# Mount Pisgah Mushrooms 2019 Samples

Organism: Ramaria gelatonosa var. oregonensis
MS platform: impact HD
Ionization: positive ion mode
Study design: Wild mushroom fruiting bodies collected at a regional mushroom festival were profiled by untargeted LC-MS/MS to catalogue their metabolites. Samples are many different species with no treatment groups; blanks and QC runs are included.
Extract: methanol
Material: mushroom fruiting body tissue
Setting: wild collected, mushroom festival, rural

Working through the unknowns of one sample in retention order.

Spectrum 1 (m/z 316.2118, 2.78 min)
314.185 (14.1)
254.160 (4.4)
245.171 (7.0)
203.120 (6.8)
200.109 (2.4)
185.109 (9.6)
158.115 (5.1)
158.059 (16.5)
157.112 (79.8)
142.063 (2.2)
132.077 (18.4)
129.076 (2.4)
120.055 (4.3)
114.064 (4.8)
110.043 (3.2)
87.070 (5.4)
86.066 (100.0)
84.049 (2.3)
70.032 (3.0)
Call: Tentative composition C16H30NO5+. This scan alone may not settle the call. Much of the strong signal is not assigned to this ion.

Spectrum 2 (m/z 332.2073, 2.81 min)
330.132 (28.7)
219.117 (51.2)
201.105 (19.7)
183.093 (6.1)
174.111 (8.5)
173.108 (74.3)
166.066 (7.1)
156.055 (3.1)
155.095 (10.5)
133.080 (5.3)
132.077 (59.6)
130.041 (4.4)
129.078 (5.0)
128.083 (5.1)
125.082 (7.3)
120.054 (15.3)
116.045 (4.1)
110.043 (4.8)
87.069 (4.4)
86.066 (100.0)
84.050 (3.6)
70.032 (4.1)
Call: Fragments with one fitting formula: 173.108 C11H13N2+, 125.082 C5H9N4+.

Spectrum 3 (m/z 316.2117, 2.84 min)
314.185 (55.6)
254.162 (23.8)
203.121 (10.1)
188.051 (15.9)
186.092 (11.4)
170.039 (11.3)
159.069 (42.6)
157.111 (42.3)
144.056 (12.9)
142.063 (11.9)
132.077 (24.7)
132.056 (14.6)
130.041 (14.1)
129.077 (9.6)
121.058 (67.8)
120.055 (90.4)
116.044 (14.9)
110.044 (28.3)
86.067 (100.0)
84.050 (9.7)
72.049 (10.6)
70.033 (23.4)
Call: Fragments with one fitting formula: 144.056 C8H6N3+, 120.055 C6H6N3+.

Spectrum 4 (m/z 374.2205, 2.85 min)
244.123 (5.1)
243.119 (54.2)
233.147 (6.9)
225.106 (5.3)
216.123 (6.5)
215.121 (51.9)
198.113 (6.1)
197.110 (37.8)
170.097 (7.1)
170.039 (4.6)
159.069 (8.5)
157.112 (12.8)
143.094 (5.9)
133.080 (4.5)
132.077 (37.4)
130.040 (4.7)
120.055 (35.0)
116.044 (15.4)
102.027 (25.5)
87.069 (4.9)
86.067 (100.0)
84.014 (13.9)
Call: Fragments with one fitting formula: 170.097 C12H12N+, 120.055 C6H6N3+.

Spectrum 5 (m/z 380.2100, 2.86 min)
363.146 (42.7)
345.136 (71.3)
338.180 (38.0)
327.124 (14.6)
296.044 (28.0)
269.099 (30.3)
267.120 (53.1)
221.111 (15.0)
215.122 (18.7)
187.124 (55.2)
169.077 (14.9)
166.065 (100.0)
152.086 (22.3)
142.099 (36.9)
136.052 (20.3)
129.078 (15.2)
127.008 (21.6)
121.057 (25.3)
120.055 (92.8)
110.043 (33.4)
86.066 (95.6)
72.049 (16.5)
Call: Fragments with one fitting formula: 120.055 C6H6N3+.

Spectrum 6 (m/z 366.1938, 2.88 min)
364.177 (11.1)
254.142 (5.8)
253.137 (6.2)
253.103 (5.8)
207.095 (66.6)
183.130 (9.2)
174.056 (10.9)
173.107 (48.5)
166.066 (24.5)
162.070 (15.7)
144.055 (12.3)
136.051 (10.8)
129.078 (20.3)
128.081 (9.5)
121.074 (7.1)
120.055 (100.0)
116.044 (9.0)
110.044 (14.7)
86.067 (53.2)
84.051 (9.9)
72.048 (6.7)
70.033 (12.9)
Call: Fragments with one fitting formula: 173.107 C11H13N2+, 144.055 C8H6N3+, 128.081 C5H10N3O+, 120.055 C6H6N3+.

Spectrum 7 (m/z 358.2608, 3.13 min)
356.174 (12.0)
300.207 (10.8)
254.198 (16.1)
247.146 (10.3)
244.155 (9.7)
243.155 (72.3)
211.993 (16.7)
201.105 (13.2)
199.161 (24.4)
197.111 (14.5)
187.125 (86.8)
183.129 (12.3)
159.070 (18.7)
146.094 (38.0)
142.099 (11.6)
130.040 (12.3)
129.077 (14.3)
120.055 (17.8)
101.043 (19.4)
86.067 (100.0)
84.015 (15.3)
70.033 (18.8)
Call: Fragments with one fitting formula: 130.040 C7H4N3+, 120.055 C6H6N3+.

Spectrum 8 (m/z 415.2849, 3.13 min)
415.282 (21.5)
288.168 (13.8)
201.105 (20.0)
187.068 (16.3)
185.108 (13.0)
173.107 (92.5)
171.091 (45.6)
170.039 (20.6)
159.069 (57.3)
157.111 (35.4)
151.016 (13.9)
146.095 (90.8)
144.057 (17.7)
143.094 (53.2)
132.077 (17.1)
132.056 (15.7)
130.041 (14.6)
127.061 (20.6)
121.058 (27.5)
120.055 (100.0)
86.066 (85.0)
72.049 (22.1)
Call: Fragments with one fitting formula: 173.107 C11H13N2+, 171.091 C11H11N2+, 120.055 C6H6N3+.

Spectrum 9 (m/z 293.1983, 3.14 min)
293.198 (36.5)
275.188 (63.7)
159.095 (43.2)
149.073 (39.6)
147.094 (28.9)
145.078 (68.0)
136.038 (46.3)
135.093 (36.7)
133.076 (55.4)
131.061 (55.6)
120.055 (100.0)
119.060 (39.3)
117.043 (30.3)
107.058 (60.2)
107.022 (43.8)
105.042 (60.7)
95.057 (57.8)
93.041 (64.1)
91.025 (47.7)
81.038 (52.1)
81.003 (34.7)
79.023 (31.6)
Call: Losses from the precursor: H2O to 275.188. Fragments with one fitting formula: 133.076 C8H9N2+, 131.061 C8H7N2+, 119.060 C7H7N2+.

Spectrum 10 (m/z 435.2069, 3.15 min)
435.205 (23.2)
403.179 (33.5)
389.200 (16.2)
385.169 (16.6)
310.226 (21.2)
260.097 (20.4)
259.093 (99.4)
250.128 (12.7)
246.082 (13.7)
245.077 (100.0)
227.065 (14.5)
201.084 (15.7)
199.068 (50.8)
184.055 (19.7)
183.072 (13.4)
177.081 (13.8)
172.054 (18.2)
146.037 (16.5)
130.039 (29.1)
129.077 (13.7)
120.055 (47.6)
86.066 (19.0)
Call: Losses from the precursor: CH4O to 403.179, CH2O2 to 389.200. Fragments with one fitting formula: 130.039 C7H4N3+, 120.055 C6H6N3+.

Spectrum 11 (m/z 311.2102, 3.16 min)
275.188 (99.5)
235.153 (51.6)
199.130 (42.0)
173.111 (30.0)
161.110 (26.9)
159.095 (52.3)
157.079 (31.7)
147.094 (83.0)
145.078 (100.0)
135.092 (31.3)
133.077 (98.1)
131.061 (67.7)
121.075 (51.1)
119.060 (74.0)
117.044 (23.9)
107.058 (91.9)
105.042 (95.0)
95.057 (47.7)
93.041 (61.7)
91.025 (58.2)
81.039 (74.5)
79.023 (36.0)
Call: Losses from the precursor: 2 H2O to 275.188. Fragments with one fitting formula: 135.092 C8H11N2+, 131.061 C8H7N2+, 121.075 C7H9N2+, 119.060 C7H7N2+, 117.044 C7H5N2+.

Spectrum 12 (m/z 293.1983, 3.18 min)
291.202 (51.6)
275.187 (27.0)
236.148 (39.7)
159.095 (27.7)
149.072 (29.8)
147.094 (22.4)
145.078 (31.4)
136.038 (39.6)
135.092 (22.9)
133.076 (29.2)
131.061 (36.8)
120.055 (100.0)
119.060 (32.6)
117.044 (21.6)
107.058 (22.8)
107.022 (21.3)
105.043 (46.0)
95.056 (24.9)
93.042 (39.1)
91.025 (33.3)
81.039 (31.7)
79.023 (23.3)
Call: Losses from the precursor: H2O to 275.187. Fragments with one fitting formula: 135.092 C8H11N2+, 133.076 C8H9N2+, 131.061 C8H7N2+, 120.055 C6H6N3+, 119.060 C7H7N2+.

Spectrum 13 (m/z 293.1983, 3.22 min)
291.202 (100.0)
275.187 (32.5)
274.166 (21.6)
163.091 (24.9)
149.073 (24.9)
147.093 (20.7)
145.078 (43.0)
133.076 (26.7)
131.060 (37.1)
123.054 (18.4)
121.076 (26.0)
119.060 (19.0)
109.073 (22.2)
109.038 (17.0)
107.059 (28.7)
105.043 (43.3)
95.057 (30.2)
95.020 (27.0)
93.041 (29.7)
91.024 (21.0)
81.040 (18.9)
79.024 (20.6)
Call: Losses from the precursor: H2O to 275.187. Fragments with one fitting formula: 133.076 C8H9N2+, 131.060 C8H7N2+, 121.076 C7H9N2+, 119.060 C7H7N2+.

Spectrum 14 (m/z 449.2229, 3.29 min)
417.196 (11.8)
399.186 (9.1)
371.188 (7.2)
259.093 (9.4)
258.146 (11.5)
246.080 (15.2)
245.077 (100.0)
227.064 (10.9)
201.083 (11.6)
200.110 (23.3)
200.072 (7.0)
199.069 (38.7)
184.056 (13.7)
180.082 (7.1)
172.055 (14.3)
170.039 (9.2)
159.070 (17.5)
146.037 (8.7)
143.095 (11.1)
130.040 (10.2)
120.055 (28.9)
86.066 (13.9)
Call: Losses from the precursor: CH4O to 417.196. Fragments with one fitting formula: 120.055 C6H6N3+.

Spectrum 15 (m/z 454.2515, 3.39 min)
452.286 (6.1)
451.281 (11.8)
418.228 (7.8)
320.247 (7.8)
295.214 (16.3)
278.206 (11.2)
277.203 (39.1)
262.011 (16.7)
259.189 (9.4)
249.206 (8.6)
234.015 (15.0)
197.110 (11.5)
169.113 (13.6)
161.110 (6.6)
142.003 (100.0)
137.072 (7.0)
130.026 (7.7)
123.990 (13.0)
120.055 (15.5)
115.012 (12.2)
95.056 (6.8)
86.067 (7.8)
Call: Fragments with one fitting formula: 120.055 C6H6N3+.

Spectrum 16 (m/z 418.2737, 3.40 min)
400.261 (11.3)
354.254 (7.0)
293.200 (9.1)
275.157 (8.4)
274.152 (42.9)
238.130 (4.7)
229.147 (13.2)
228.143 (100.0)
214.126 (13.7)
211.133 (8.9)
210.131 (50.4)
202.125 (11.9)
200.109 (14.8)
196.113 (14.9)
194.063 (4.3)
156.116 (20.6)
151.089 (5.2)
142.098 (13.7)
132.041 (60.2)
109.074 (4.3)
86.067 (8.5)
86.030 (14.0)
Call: Losses from the precursor: H2O to 400.261. Tentative formulas, best first: C20H40N3O4S+ 0.12.

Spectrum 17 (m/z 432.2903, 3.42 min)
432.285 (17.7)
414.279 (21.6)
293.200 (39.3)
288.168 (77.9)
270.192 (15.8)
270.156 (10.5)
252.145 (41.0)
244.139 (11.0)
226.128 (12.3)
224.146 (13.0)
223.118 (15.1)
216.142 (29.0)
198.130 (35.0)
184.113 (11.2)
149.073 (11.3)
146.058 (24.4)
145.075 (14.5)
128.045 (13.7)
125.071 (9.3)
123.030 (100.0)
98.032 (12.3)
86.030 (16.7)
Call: Losses from the precursor: H2O to 414.279. Fragments with one fitting formula: 125.071 C6H9N2O+.

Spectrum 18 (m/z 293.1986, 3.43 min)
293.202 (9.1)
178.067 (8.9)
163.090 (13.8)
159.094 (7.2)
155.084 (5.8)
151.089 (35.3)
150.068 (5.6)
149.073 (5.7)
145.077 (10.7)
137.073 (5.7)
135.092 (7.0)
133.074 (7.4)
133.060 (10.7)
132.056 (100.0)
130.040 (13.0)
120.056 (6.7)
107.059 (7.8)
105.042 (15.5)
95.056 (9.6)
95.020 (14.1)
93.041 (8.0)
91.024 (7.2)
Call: Fragments with one fitting formula: 135.092 C8H11N2+, 120.056 C6H6N3+.

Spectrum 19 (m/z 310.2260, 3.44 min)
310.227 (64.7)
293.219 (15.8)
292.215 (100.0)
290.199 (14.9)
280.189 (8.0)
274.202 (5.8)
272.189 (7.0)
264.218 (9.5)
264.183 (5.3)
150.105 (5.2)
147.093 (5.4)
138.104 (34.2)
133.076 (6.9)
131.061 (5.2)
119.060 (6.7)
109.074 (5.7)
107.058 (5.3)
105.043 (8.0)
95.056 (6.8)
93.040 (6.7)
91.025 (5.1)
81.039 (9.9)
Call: Losses from the precursor: H2O to 292.215. Fragments with one fitting formula: 133.076 C8H9N2+, 131.061 C8H7N2+, 119.060 C7H7N2+.

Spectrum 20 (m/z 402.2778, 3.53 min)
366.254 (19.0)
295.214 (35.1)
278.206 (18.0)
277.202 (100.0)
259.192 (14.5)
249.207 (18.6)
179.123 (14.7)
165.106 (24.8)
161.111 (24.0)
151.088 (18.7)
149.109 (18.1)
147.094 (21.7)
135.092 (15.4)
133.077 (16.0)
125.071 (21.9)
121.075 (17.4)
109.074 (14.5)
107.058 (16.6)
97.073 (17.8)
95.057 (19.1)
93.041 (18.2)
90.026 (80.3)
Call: Fragments with one fitting formula: 135.092 C8H11N2+, 125.071 C6H9N2O+, 121.075 C7H9N2+.

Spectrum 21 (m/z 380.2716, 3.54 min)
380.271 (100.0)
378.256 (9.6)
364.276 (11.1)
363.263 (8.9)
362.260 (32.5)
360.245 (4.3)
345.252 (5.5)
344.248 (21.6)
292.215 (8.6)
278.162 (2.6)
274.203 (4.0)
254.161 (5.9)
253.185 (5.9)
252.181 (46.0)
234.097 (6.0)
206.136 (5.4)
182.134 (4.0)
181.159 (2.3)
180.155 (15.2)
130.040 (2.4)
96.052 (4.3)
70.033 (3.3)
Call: Losses from the precursor: H2O to 362.260, 2 H2O to 344.248.

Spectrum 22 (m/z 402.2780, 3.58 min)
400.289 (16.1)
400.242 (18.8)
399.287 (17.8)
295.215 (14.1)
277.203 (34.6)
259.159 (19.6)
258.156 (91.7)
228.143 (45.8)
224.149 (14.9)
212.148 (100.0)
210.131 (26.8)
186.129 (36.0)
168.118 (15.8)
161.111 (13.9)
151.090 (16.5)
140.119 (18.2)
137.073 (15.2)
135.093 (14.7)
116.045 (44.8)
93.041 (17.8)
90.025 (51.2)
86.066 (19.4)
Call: Unknown.
